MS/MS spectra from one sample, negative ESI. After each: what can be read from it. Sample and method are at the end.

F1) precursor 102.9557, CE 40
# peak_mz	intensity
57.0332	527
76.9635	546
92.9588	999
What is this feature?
Likely inorganic or metal-containing ion. Estimated probability 0.80. tR 5.2 min.

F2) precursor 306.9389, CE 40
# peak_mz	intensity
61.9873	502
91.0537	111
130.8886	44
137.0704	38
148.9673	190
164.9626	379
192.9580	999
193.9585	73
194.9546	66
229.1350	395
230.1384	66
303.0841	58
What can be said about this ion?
Likely inorganic or metal-containing ion. Estimated probability 0.80. The spectrum may be mixed. tR 5.1 min.

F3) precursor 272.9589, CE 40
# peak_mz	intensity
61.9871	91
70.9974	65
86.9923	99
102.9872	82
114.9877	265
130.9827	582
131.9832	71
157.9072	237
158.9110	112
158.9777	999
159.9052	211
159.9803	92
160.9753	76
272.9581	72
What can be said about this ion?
Likely inorganic or metal-containing ion. Estimated probability 0.80. tR 5.3 min.

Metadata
Organism: Homo sapiens
MS platform: Thermo Q Exactive HF-X Orbitrap
Strain: SNU-668 Erastin-resistant
Method: negative ion mode
Material: gastric cancer cells
Genotype: non-targeting control shRNA
This injection: chromatography: Reversed phase; ACQUITY UPLC HSS T3 (100 x 2.1 mm, 1.8 µm); treatment: Control
Data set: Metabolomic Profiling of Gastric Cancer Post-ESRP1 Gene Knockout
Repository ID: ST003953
